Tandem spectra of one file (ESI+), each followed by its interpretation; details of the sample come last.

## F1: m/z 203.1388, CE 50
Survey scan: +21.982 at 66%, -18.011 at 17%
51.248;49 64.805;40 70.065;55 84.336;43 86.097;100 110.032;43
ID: Ion formula C9H19N2O3+; adduct and structure open. Some main peaks are unassigned, so the spectrum may be mixed. RT = 13.6 min

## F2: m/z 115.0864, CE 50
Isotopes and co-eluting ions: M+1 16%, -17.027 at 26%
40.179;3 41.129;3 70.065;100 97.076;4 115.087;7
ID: Ion formula C5H11N2O+; adduct and structure open. Likely class: Carboxylic acids and derivatives. RT = 13.6 min.
Annotated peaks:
- 70.065 = C4H8N+ (loss of CH3NO)
- 115.087 = C5H11N2O+ (precursor)
Structure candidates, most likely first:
- 3-aminopiperidin-2-one, NC1CCCNC1=O as [M+H]+ (27%)
- Ornithine, NCCCC(N)C(=O)O as [M+H-H2O]+ (27%)
- prolinamide, NC(=O)C1CCCN1 as [M+H]+ (7%)
- other (39%)

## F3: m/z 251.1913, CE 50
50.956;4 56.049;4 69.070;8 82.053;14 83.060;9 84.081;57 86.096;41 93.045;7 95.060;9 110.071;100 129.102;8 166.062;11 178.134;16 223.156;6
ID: Fragments with one fitting formula: 86.096 C5H12N+. Commonly read as 86.096 (leucine or isoleucine immonium), though other structures fit. No confident formula. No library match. The spectrum may be mixed. RT = 13.6 min

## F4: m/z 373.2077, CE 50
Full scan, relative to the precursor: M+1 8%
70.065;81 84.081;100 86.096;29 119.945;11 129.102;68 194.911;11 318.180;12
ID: Best ion formula, uncertain: C16H29N4O6+. RT = 13.6 min.
Annotated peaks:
- 70.065 = C4H8N+
- 84.081 = C5H10N+
- 86.096 = C5H12N+
- 129.102 = C6H13N2O+

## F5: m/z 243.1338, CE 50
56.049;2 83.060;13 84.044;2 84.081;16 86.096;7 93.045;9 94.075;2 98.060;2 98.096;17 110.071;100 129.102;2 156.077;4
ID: Ion formula C11H19N2O4+; adduct and structure open. A better scan would help confirm this. The spectrum may be mixed. RT = 13.6 min

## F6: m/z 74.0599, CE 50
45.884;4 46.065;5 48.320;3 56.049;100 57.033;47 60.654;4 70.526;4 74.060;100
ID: Ion formula C3H8NO+; adduct and structure open. Possibly formed in the source. RT = 13.6 min.
Annotated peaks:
- 46.065 = C2H8N+ (loss of CO)
- 56.049 = C3H6N+ (loss of H2O)
- 57.033 = C3H5O+ (loss of NH3)
- 74.060 = C3H8NO+ (precursor)

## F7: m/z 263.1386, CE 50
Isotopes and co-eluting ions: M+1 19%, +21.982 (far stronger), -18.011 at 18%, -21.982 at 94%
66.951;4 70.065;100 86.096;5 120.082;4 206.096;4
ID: Ion C14H19N2O3+, likely [M+H]+ of C14H18N2O3; structure open. Likely class: Carboxylic acids and derivatives. RT = 13.6 min.
Annotated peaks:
- 70.065 = C4H8N+ (loss of C10H11NO3)
- 86.096 = C5H12N+ (loss of C9H7NO3)
- 120.082 = C8H10N+ (loss of C6H9NO3)
Structure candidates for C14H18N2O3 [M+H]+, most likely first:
- Prolylyphenylalanine, O=C(O)C(Cc1ccccc1)NC(=O)C1CCCN1 (35%)
- other (65%)

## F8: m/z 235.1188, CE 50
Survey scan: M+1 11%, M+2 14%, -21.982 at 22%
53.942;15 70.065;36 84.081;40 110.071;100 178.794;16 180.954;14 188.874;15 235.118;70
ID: [M+H]+ of C11H14N4O2; best candidate, uncertain: Cyclo(his-pro), O=C1C(Cc2cnc[nH]2)N=C(O)C2CCCN12. RT = 13.6 min.
Annotated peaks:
- 70.065 = C4H8N+ (loss of C7H7N3O2)
- 84.081 = C5H10N+ (loss of C6H5N3O2)
- 110.071 = C5H8N3+ (loss of C6H7NO2)
- 235.118 = C11H15N4O2+ (precursor)
Structure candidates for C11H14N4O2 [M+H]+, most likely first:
- Cyclo(his-pro), O=C1C(Cc2cnc[nH]2)N=C(O)C2CCCN12 (67%)
- other (33%)

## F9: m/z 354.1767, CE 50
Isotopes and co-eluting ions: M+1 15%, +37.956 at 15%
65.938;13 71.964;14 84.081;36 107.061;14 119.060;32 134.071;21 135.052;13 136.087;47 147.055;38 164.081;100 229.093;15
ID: Ion C15H24N5O5+, likely [M+H]+ of C15H23N5O5; structure open. RT = 13.6 min.
Annotated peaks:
- 84.081 = C5H10N+
- 107.061 = C6H7N2+
- 119.060 = C7H7N2+
- 134.071 = C7H8N3+
- 136.087 = C7H10N3+
- 147.055 = C8H7N2O+
- 164.081 = C8H10N3O+ (loss of C7H14N2O4)
- 229.093 = C8H13N4O4+ (loss of C7H11NO)

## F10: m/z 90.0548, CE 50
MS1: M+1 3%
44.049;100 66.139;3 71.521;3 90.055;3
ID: Ion C3H8NO2+, likely [M+H]+ of C3H7NO2; structure open. A better scan would help confirm this. RT = 13.6 min.
Annotated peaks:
- 44.049 = C2H6N+ (loss of CH2O2)
- 90.055 = C3H8NO2+ (precursor)
Structure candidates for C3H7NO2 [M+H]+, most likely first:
- Alanine, CC(N)C(=O)O (31%)
- Sarcosine, CNCC(=O)O (3%)
- beta-Alanine, NCCC(=O)O (3%)
- other (63%)

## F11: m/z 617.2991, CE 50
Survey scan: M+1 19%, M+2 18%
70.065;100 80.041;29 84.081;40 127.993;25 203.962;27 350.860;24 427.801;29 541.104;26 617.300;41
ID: Fragments with one fitting formula: 84.081 C5H10N+, 70.065 C4H8N+. Commonly read as 84.081 (lysine or pipecolate immonium), 70.065 (proline immonium), though other structures fit. No confident formula. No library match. RT = 13.6 min

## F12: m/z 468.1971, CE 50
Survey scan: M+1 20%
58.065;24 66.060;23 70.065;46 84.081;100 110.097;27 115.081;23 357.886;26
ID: Candidate ion formulas, none certain: C21H30N3O9+ (score 0.72, explains 65%). The first would be C21H29N3O9 as [M+H]+. Under C21H30N3O9+: assigned ions: 110.097 C7H12N+, 84.081 C5H10N+, 70.065 C4H8N+, 58.065 C3H8N+. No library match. RT = 13.6 min

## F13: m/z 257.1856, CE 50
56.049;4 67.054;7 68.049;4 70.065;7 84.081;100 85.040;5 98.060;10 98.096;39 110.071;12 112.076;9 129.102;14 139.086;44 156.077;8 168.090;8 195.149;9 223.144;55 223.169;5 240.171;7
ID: Best ion formula, uncertain: C13H25N2O3+. The spectrum may be mixed. RT = 13.6 min.
Annotated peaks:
- 56.049 = C3H6N+
- 67.054 = C5H7+ (loss of C8H18N2O3)
- 70.065 = C4H8N+ (loss of C9H17NO3)
- 84.081 = C5H10N+ (loss of C8H15NO3)
- 85.040 = C3H5N2O+ (loss of C10H20O2)
- 98.060 = C5H8NO+ (loss of C8H17NO2)
- 98.096 = C6H12N+ (loss of C7H13NO3)
- 112.076 = C6H10NO+ (loss of C7H15NO2)
- 129.102 = C6H13N2O+ (loss of C7H12O2)
- 139.086 = C7H11N2O+ (loss of C6H14O2)
- 195.149 = C11H19N2O+ (loss of C2H6O2)
- 223.144 = C12H19N2O2+ (loss of CH6O)

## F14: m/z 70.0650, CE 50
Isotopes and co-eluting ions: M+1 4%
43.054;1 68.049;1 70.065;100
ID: Ion formula C4H8N+; adduct and structure open. RT = 13.6 min.
Annotated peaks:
- 43.054 = C3H7+ (loss of HCN)
- 70.065 = C4H8N+ (precursor)

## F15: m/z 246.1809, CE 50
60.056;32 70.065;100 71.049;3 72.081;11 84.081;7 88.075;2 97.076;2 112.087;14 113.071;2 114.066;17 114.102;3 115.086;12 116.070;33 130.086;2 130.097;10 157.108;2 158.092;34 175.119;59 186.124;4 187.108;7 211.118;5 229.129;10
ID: Ion C11H24N3O3+, likely [M+H]+ of C11H23N3O3; structure open. Likely class: Carboxylic acids and derivatives. The spectrum may be mixed. RT = 13.6 min.
Annotated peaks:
- 70.065 = C4H8N+ (loss of C7H16N2O3)
- 72.081 = C4H10N+ (loss of C7H14N2O3)
- 84.081 = C5H10N+ (loss of C6H14N2O3)
- 112.087 = C5H10N3+ (loss of C6H14O3)
- 114.066 = C4H8N3O+ (loss of C7H16O2)
- 115.086 = C5H11N2O+ (loss of C6H13NO2)
- 116.070 = C5H10NO2+ (loss of C6H14N2O)
- 130.097 = C5H12N3O+ (loss of C6H12O2)
- 158.092 = C6H12N3O2+ (loss of C5H12O)
- 186.124 = C8H16N3O2+ (loss of C3H8O)
- 187.108 = C8H15N2O3+ (loss of C3H9N)

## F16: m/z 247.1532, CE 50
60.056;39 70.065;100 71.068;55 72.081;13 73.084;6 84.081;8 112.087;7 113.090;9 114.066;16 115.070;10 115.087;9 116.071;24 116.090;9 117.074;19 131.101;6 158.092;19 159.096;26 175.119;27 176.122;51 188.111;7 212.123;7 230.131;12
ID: Fragments with one fitting formula: 158.092 C6H12N3O2+, 115.087 C5H11N2O+, 114.066 C4H8N3O+, 112.087 C5H10N3+, 84.081 C5H10N+, 72.081 C4H10N+, 70.065 C4H8N+. Commonly read as 70.065 (proline immonium), though other structures fit. No confident formula. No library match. The spectrum may be mixed. RT = 13.6 min

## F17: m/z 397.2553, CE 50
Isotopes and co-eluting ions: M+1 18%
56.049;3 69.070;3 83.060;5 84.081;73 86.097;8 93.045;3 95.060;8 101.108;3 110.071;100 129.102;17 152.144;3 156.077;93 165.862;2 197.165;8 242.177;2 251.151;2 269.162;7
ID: Tentatively CC(C)CC(NC(=O)C(Cc1cnc[nH]1)NC(=O)C(N)CCCCN)C(=O)O or a related isomer (C18H32N6O4, [M+H]+). Likely class: Polypeptides. RT = 13.6 min.
Annotated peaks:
- 83.060 = C4H7N2+
- 84.081 = C5H10N+
- 86.097 = C5H12N+
- 95.060 = C5H7N2+
- 110.071 = C5H8N3+
- 129.102 = C6H13N2O+
- 156.077 = C6H10N3O2+
- 197.165 = C11H21N2O+

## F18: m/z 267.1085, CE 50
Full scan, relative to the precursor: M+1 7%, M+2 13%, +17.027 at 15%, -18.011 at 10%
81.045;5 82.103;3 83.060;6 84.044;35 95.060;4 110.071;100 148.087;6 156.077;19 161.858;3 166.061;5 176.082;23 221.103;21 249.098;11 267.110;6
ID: Tentatively O=C1CCC(C(=O)NC(Cc2cnc[nH]2)C(=O)O)N1 or a related isomer (C11H14N4O4, [M+H]+). Likely class: Carboxylic acids and derivatives. RT = 13.7 min.
Annotated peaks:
- 81.045 = C4H5N2+ (loss of C7H10N2O4)
- 83.060 = C4H7N2+ (loss of C7H8N2O4)
- 84.044 = C4H6NO+ (loss of C7H9N3O3)
- 95.060 = C5H7N2+ (loss of C6H8N2O4)
- 110.071 = C5H8N3+ (loss of C6H7NO4)
- 148.087 = C8H10N3+ (loss of C3H5NO4)
- 156.077 = C6H10N3O2+ (loss of C5H5NO2)
- 166.061 = C7H8N3O2+ (loss of C4H7NO2)
- 176.082 = C9H10N3O+ (loss of C2H5NO3)
- 221.103 = C10H13N4O2+ (loss of CH2O2)
- 249.098 = C11H13N4O3+ (loss of H2O)
- 267.110 = C11H15N4O4+ (precursor)
Structure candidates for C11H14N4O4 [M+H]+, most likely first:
- O=C1CCC(C(=O)NC(Cc2cnc[nH]2)C(=O)O)N1 (37%)
- other (63%)

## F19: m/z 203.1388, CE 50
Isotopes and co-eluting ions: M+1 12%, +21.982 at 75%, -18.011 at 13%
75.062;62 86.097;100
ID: Ion C9H19N2O3+, likely [M+H]+ of C9H18N2O3; structure open. Likely class: Carboxylic acids and derivatives. A better scan would help confirm this. RT = 13.7 min.
Annotated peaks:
- 86.097 = C5H12N+ (loss of C4H7NO3)
Structure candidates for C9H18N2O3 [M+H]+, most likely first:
- Ala-Leu, CC(C)CC(NC(=O)C(C)N)C(=O)O (48%)
- Ala-Ile, CCC(C)C(NC(=O)C(C)N)C(=O)O (9%)
- other (43%)

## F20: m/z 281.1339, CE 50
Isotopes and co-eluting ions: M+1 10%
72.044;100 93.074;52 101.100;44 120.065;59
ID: Best ion formula, uncertain: C10H21N2O7+. A better scan would help confirm this. RT = 13.7 min.
Annotated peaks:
- 72.044 = C3H6NO+
- 120.065 = C4H10NO3+ (loss of C6H11NO4)
Structure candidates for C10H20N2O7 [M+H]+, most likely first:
- CC(O)C(N)C(=O)OC1OC(CO)C(O)C(O)C1N (11%)
- other (89%)

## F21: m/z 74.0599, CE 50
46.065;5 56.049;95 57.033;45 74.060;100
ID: Ion C3H8NO+, likely [M+H]+ of C3H7NO; structure open. RT = 13.7 min.
Annotated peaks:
- 46.065 = C2H8N+ (loss of CO)
- 56.049 = C3H6N+ (loss of H2O)
- 57.033 = C3H5O+ (loss of NH3)
- 74.060 = C3H8NO+ (precursor)
Structure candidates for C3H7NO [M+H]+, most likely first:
- Aminoacetone, CC(=O)CN (39%)
- Propanamide, CCC(N)=O (9%)
- 2-aminoprop-2-en-1-ol, C=C(N)CO (3%)
- other (49%)

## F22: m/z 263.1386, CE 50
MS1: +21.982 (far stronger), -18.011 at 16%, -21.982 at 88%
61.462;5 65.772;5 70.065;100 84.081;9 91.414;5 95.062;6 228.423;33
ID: Best ion formula, uncertain: C14H19N2O3+. RT = 13.7 min.
Annotated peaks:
- 70.065 = C4H8N+ (loss of C10H11NO3)
- 84.081 = C5H10N+ (loss of C9H9NO3)

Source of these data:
Organism or sample type: Escherichia coli
Mass spectrometer: Thermo Orbitrap Exploris 240
This injection: strain: clinical isolate; time: 0 h; material: culture supernatant; dose: 4x MIC
Title: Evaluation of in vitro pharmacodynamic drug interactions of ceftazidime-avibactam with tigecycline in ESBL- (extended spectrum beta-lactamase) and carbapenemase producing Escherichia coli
